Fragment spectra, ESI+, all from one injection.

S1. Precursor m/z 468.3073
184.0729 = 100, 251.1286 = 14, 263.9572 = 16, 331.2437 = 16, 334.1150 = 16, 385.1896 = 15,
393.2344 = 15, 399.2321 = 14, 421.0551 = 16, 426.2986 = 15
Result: Precursor loses C2H2O to 426.2986. Fragment formulas: 426.2986 C20H45NO6P+, 393.2344 C19H38O6P+, 251.1286 C14H19O4+, 184.0729 C5H15NO4P+. Tentative composition C22H47NO7P+. tR 337 s.

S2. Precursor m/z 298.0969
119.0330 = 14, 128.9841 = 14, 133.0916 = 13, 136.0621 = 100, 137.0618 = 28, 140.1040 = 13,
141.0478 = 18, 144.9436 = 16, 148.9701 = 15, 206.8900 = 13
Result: Ion C11H16N5O3S+, likely [M+H]+ of C11H15N5O3S; structure open. This scan alone may not settle the call. tR 137 s.

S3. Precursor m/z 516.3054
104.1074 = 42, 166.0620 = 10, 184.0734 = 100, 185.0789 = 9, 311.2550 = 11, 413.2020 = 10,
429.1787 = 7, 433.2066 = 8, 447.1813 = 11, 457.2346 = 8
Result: A weak lead: LPC 18:4, C26H46NO7P, [M+H]+. This scan alone may not settle the call. tR 349 s.

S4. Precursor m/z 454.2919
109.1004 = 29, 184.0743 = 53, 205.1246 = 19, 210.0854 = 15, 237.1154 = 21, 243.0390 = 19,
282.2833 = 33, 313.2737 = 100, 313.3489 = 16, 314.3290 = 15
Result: Precursor loses C2H8NO4P to 313.2737. Tentative composition C21H45NO7P+. This scan alone may not settle the call. tR 356 s.

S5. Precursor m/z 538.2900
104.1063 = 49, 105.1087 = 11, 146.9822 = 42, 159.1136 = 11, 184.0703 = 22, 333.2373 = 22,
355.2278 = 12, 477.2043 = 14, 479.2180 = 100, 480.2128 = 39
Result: Precursor loses C3H9N to 479.2180. Main product ions: 480.2128 C22H36NNaO7P+, 479.2180 C23H37NaO7P+, 333.2373 C19H34NaO3+, 104.1063 C5H14NO+. A weak lead: LPC 18:4, C26H46NO7P, [M+Na]+. tR 335 s.

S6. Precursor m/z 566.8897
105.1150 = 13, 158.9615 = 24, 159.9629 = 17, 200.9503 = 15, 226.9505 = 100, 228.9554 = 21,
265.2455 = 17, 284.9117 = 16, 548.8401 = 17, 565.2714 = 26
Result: Probably not a sample metabolite as such: salt cluster ion, C8O8F12Na5+. This scan alone may not settle the call. tR 514 s.

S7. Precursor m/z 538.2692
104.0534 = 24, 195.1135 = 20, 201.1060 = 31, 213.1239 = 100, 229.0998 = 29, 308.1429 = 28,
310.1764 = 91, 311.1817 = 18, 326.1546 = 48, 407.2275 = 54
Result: Main product ions: 308.1429 C15H22N3O2S+, 213.1239 C10H17N2O3+, 201.1060 C9H17N2OS+. Tentative composition C25H40N5O6S+. tR 178 s.

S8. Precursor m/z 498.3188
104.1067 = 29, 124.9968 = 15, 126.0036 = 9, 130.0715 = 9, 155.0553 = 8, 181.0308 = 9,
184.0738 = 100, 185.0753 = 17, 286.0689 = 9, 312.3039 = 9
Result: Peaks explained: 286.0689 C8H17NO8P+, 104.1067 C5H14NO+. Tentative composition C23H49NO8P+. Likely class: Glycerophospholipids. tR 327 s.

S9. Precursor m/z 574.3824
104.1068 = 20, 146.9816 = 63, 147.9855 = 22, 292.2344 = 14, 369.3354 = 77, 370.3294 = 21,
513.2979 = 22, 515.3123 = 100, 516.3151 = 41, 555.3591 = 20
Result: A weak lead: LPC 20:0 or its isomer PC O-20:0, C28H58NO7P, [M+Na]+. This scan alone may not settle the call. tR 412 s.

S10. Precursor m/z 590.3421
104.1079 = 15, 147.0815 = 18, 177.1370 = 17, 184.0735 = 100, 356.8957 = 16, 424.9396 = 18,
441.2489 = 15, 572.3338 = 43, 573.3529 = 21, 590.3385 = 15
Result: Precursor loses H2O to 572.3338. Tentative composition C29H53NO9P+. This scan alone may not settle the call. tR 314 s.

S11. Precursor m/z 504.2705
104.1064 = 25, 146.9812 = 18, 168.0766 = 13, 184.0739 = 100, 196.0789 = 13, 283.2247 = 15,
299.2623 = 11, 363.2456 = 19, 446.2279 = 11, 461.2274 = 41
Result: Precursor loses C2H8NO4P to 363.2456. Tentative composition C22H44NNaO8P+. This scan alone may not settle the call. tR 346 s.

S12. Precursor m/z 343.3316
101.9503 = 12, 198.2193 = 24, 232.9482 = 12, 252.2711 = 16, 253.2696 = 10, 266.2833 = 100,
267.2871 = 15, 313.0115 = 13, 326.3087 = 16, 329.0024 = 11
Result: Main product ions: 266.2833 C18H36N+, 198.2193 C13H28N+. Tentative composition C20H43N2O2+. tR 285 s.

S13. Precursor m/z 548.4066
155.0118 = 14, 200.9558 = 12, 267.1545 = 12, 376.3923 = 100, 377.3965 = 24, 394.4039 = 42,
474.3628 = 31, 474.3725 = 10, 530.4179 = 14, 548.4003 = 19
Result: Likely the lipid LPE O-24:2 (C29H58NO6P, [M+H]+). This scan alone may not settle the call. tR 499 s.

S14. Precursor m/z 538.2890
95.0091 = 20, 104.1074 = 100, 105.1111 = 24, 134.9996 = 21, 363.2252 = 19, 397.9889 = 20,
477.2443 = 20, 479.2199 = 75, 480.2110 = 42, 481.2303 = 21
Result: Tentative composition C26H46NNaO7P+. This ion alone may not settle the call. tR 336 s.

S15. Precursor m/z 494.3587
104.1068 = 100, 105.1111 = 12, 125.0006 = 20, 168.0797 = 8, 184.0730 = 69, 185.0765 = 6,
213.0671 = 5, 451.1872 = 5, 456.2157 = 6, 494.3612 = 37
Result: Likely the lipid LPC O-17:1 (C25H52NO6P, [M+H]+). tR 385 s.

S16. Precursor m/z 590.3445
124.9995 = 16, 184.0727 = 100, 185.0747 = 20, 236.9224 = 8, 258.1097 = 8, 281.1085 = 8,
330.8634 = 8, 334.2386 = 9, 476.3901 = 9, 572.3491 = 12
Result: Assigned ions: 334.2386 C20H32NO3+, 184.0727 C5H15NO4P+, 124.9995 C2H6O4P+. Tentative composition C29H53NO9P+. tR 311 s.

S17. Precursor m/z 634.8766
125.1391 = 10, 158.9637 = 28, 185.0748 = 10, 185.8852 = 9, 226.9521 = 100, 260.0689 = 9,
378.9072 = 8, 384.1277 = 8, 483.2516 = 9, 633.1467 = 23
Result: Likely inorganic or metal-containing ion. This scan alone may not settle the call. tR 540 s.

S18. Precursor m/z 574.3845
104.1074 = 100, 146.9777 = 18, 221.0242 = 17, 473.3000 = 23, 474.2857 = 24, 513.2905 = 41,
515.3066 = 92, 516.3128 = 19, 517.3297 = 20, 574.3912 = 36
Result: Precursor loses C3H9N to 515.3066. Peaks explained: 515.3066 C25H49NaO7P+, 104.1074 C5H14NO+. A weak lead: LPC 20:0 or its isomer PC O-20:0, C28H58NO7P, [M+Na]+. tR 418 s.

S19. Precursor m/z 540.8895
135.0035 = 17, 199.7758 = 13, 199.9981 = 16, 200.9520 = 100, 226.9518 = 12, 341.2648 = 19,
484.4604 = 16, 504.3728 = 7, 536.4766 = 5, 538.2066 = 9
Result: Likely inorganic or metal-containing ion. tR 528 s.

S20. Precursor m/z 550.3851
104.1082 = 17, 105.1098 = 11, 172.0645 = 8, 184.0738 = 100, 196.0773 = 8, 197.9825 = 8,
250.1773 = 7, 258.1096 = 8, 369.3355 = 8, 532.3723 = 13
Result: Precursor loses H2O to 532.3723. Fragment formulas: 532.3723 C28H55NO6P+, 104.1082 C5H14NO+. A weak lead: LPC 20:1, C28H56NO7P, [M+H]+. tR 420 s.

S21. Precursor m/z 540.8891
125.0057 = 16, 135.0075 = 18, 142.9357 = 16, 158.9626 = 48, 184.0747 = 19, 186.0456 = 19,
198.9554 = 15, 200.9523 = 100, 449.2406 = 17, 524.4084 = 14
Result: Likely inorganic or metal-containing ion. This scan alone may not settle the call. tR 517 s.

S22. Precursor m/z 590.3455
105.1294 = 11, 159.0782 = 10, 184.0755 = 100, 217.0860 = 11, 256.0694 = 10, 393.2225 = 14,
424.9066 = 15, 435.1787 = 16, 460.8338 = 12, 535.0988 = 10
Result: Tentative composition C29H53NO9P+. This scan alone may not settle the call. tR 312 s.

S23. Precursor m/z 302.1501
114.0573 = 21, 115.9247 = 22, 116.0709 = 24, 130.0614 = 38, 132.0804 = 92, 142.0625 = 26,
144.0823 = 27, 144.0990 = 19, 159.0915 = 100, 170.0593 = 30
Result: Fragments: 159.0915 C10H11N2+, 132.0804 C9H10N+. Tentative composition C16H20N3O3+. tR 190 s.

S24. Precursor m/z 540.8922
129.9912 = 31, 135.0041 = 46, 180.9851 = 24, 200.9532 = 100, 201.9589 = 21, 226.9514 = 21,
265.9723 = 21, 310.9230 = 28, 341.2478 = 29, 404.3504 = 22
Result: Likely inorganic or metal-containing ion. This scan alone may not settle the call. tR 530 s.

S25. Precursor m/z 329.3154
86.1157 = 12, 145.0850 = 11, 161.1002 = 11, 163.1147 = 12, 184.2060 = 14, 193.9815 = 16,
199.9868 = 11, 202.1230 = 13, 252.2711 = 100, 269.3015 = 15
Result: Tentative composition C19H41N2O2+. This scan alone may not settle the call. Much of the strong signal is not assigned to this ion. tR 273 s.

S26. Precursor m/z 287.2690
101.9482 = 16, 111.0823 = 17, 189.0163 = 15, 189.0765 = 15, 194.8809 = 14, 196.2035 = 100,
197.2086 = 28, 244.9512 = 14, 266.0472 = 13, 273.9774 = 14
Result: Precursor loses C3H9NO2 to 196.2035. Tentative composition C16H35N2O2+. This scan alone may not settle the call. Much of the strong signal is not assigned to this ion. tR 214 s.

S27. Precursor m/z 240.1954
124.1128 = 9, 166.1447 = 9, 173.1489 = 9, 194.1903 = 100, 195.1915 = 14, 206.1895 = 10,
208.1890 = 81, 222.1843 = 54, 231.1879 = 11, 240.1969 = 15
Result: Precursor loses H2O to 222.1843, CH2O2 to 194.1903. Tentative composition C14H26NO2+. tR 242 s.

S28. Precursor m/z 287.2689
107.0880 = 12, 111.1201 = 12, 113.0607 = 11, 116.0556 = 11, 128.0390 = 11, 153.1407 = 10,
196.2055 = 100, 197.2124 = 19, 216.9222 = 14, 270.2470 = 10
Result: Precursor loses C3H9NO2 to 196.2055. Fragment formulas: 196.2055 C13H26N+, 113.0607 C6H9O2+. Tentative composition C16H35N2O2+. tR 213 s.

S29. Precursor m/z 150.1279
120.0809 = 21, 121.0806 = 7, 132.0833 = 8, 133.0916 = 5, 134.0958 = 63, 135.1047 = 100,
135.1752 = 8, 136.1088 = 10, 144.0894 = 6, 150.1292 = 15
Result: Composition C10H16N+; not identified further. This scan alone may not settle the call. tR 259 s.

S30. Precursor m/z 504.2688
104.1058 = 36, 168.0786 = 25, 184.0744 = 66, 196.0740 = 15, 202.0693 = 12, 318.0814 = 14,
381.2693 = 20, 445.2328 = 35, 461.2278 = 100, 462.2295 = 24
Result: Tentative composition C22H44NNaO8P+. This scan alone may not settle the call. tR 352 s.

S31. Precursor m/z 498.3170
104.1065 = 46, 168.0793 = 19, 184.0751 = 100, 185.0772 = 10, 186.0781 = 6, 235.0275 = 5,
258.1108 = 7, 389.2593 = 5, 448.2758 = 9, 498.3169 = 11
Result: Tentative composition C23H49NO8P+. This scan alone may not settle the call. tR 330 s.

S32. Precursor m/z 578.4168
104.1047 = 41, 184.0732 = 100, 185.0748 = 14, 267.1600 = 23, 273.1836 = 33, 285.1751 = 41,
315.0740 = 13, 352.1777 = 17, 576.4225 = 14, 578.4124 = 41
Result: Tentative composition C30H61NO7P+. Likely class: Glycerophospholipids. tR 454 s.

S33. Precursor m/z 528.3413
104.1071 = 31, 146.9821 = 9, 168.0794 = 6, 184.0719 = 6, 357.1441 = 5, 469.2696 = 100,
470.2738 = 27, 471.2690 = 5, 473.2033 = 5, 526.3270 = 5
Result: Precursor loses C3H9N to 469.2696. Likely the lipid LPC O-18:2 (C26H52NO6P, [M+Na]+). tR 377 s.

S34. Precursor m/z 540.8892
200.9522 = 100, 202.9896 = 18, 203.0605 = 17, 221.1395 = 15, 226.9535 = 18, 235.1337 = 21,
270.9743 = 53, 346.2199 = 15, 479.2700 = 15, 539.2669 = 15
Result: Likely inorganic or metal-containing ion. This scan alone may not settle the call. tR 536 s.

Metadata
Source given for the study: Scleractinia
Instrument: maXis
Preparation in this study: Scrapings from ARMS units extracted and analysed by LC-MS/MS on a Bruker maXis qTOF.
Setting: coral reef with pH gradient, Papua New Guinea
Material: ARMS unit scrapings
Method: maXis qTOF LC-MS
Title: Papua New Guinea pH gradient ARMS
